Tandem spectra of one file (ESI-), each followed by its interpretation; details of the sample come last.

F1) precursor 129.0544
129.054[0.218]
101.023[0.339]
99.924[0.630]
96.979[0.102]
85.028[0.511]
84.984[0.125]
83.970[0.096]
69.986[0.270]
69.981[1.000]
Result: Precursor loses C2H4 to 101.023, C3H9N to 69.981. The spectrum may be mixed. Eluted at 1072 s. Energy setting: 21.5.

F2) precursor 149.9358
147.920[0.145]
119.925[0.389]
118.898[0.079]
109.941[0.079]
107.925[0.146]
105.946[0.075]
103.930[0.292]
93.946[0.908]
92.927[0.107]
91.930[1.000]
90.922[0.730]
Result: Reads as inorganic or metal-containing ion. Eluted at 1074 s. Energy setting: 21.5.

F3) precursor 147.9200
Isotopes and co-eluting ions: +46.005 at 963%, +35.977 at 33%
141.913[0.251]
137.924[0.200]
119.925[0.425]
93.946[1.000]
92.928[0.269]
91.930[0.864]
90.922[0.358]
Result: Reads as inorganic or metal-containing ion. Eluted at 1071 s. Energy setting: 21.5.

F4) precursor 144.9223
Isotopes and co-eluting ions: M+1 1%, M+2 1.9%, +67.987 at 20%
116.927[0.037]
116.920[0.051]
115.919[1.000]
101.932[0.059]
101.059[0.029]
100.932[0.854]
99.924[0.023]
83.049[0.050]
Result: Reads as inorganic or metal-containing ion. Eluted at 1071 s. Energy setting: 21.5.

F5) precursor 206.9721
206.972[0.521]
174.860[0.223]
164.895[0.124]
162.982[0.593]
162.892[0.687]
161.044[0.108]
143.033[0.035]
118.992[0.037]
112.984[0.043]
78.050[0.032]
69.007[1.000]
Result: Reads as inorganic or metal-containing ion. The spectrum may be mixed. Eluted at 1073 s. Energy setting: 21.5.

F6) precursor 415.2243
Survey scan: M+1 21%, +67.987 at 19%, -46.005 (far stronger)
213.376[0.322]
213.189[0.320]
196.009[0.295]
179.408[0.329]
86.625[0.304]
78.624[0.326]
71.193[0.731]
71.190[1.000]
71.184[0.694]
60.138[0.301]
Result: Tentative composition C23H31N2O5-. Another ion of the same compound would help confirm this. Much of the strong signal is not assigned to this ion. Eluted at 1070 s. Energy setting: 21.5.

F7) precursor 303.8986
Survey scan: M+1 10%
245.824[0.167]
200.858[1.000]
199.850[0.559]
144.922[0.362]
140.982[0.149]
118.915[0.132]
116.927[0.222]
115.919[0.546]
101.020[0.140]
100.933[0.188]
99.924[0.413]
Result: Reads as inorganic or metal-containing ion. Eluted at 1074 s. Energy setting: 21.5.

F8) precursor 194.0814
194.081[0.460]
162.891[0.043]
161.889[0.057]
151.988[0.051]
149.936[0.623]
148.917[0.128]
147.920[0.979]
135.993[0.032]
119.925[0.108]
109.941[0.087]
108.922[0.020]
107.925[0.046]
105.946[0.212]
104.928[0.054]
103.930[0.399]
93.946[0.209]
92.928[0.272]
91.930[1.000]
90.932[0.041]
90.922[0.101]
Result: Reads as inorganic or metal-containing ion. The spectrum may be mixed. Eluted at 1071 s. Energy setting: 21.5.

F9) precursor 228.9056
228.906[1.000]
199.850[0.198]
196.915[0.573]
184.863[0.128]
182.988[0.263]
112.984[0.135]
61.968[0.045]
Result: Reads as inorganic or metal-containing ion. Eluted at 1073 s. Energy setting: 21.5.

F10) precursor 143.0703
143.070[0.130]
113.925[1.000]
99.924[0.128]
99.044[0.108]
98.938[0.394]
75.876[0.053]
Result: Reads as inorganic or metal-containing ion. The spectrum may be mixed. Eluted at 1072 s. Energy setting: 21.5.

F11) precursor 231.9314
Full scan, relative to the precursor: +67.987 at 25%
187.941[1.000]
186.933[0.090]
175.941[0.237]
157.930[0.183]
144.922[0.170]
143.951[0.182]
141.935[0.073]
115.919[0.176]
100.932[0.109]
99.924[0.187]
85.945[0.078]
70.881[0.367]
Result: Reads as inorganic or metal-containing ion. Eluted at 1074 s. Energy setting: 21.5.

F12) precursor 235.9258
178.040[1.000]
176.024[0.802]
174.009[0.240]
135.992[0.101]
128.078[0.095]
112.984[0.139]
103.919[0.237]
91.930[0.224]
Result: Reads as inorganic or metal-containing ion. This scan alone may not settle the call. The spectrum may be mixed. Eluted at 1070 s. Energy setting: 21.5.

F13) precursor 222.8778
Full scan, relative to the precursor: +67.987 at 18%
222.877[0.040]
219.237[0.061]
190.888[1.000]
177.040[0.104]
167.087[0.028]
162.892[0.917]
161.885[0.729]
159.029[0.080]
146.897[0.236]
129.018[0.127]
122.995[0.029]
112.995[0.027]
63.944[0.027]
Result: Reads as inorganic or metal-containing ion. Eluted at 1071 s. Energy setting: 21.5.

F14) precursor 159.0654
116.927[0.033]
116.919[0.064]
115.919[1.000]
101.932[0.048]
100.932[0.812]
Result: Reads as inorganic or metal-containing ion. The spectrum may be mixed. Eluted at 1071 s. Energy setting: 21.5.

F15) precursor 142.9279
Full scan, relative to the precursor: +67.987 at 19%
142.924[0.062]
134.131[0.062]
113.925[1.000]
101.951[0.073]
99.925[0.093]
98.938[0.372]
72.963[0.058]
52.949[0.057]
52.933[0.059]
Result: Reads as inorganic or metal-containing ion. Eluted at 1069 s. Energy setting: 21.5.

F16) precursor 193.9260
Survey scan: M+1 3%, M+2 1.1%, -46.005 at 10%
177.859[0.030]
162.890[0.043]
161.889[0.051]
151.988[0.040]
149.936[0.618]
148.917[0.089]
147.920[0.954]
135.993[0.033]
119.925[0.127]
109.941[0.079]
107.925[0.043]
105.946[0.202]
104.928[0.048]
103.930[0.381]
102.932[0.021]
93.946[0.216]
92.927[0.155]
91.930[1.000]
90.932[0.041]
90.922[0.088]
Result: Reads as inorganic or metal-containing ion. Eluted at 1071 s. Energy setting: 21.5.

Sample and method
Organism or sample type: Solanum lycopersicum
Mass spectrometer: Thermo Q Exactive Plus Orbitrap
Strain: Moneymaker
Extract: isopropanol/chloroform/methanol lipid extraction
Method: C30 reversed phase, negative mode
Treatment: hypoxia (48 h waterlogging)
Material: roots
Sample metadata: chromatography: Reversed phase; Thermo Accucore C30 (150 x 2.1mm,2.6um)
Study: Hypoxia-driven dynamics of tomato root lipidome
